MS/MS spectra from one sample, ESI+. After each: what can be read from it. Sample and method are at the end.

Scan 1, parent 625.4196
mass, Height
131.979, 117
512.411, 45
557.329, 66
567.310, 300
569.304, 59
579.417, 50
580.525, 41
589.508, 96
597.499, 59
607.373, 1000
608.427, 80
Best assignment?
Tentative composition C37H57N2O6+. A better scan would help confirm this. Retention time: 11.3 min.

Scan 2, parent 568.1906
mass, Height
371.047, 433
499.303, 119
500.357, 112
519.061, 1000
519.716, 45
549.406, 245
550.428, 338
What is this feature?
Reads as siloxane background ion. A better scan would help confirm this. Retention time: 11.3 min.

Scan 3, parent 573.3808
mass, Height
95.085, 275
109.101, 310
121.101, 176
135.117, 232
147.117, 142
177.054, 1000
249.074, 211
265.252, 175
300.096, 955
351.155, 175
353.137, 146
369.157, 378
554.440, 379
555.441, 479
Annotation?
By mass alone: 147.117 C11H15+, 135.117 C10H15+, 121.101 C9H13+, 109.101 C8H13+, 95.085 C7H11+. Retention time: 11.3 min.

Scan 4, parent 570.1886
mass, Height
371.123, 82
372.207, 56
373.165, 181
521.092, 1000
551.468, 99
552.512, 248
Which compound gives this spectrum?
Tentative composition C28H32N3O8S+. Much of the strong signal is not assigned to this ion. Retention time: 11.4 min.

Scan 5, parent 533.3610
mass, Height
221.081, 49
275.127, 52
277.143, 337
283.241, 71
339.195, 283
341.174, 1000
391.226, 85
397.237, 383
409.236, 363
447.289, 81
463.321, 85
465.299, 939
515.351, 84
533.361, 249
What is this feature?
Tentative composition C35H49O4+. Retention time: 11.4 min.
Peak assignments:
- 533.361: precursor
- 515.351: C35H47O3+ (loss of H2O)
- 465.299: C30H41O4+ (loss of C5H8)
- 463.321: C31H43O3+ (loss of C4H6O)
- 447.289: C30H39O3+ (loss of C5H10O)
- 409.236: C26H33O4+ (loss of C9H16)
- 397.237: C25H33O4+ (loss of C10H16)
- 391.226: C26H31O3+ (loss of C9H18O)
- 341.174: C21H25O4+ (loss of C14H24)
- 339.195: C22H27O3+ (loss of C13H22O)
- 283.241: C21H31+
- 277.143: C16H21O4+
- 275.127: C16H19O4+
- 221.081: C12H13O4+

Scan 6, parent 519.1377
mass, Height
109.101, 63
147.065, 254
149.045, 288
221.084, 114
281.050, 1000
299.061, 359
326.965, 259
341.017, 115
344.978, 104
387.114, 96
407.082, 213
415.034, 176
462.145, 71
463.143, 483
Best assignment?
By mass alone: 109.101 C8H13+. Retention time: 11.4 min.

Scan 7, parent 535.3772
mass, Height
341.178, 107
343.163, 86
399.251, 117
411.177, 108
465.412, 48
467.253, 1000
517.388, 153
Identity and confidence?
Tentative composition C35H51O4+. A better scan would help confirm this. Much of the strong signal is not assigned to this ion. Retention time: 11.4 min.

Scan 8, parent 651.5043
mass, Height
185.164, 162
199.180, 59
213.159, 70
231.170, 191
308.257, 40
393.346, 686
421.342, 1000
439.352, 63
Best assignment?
Tentative composition C36H67N4O6+. Retention time: 11.4 min.
Peak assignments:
- 439.352: C25H47N2O4+
- 421.342: C25H45N2O3+
- 393.346: C24H45N2O2+
- 308.257: C19H34NO2+
- 231.170: C11H23N2O3+
- 213.159: C11H21N2O2+
- 199.180: C11H23N2O+
- 185.164: C10H21N2O+

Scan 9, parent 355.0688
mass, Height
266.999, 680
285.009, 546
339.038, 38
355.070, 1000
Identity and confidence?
Reads as siloxane background ion. Retention time: 11.4 min.

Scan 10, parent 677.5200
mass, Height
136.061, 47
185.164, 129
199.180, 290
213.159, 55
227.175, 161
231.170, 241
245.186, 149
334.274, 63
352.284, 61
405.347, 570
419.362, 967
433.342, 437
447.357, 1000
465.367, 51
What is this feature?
Formula candidates: C36H74N2O7P+ 0.23; C38H69N4O6+ 0.11. Retention time: 11.5 min.

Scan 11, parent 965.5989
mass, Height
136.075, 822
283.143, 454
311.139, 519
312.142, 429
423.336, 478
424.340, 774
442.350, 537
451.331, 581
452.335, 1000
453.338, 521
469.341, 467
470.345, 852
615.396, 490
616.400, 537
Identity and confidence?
By mass alone: 136.075 C8H10NO+. Often a marker: 136.075 (tyrosine immonium); isomers are possible. Retention time: 11.5 min.

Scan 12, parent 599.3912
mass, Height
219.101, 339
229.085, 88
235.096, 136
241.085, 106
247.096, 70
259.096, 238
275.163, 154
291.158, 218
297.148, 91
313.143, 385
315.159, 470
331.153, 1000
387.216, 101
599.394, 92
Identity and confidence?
Formula candidates: C36H55O7+ 0.48; C34H56NaO7+ 0.09. Retention time: 11.6 min.

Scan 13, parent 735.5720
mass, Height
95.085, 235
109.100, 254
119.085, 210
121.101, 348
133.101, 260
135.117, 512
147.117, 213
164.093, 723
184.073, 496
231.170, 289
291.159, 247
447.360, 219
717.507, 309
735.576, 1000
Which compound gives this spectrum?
By mass alone: 147.117 C11H15+, 135.117 C10H15+, 133.101 C10H13+, 121.101 C9H13+, 119.085 C9H11+, 109.100 C8H13+, 95.085 C7H11+. Retention time: 11.6 min.

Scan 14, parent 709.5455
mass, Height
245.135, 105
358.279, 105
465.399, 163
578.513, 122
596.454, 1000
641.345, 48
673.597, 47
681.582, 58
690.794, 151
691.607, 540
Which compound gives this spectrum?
Likely formula C39H72N4O7 ([M+H]+, ion C39H73N4O7+). A better scan would help confirm this. Retention time: 11.6 min.
Peak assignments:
- 596.454: C37H60N2O4+•
- 578.513: C36H68NO4+ (loss of C3H5N3O3)
- 465.399: C23H53N4O5+

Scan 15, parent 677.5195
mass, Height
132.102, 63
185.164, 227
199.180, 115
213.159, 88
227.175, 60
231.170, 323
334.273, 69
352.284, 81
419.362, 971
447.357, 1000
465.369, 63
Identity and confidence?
Formula candidates: C36H74N2O7P+ 0.14. By mass alone: 132.102 C6H14NO2+. Retention time: 11.6 min.

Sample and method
Source given for the study: soil microbial community
MS platform: LTQ Orbitrap Velos Pro
Study design: Arid grassland soil was dried at 45 C for 7 days to simulate summer drought, then wet to 19% water content. The soil lipidome was profiled over the first 180 min after wet-up, compared with the dry soil at 0 min.
Sample: treatment: rewetting with water to 19% gravimetric water; method: LC-MS/MS positive mode, reversed-phase lipidomics; time: 10 min after wet-up; material: arid grassland soil
Study: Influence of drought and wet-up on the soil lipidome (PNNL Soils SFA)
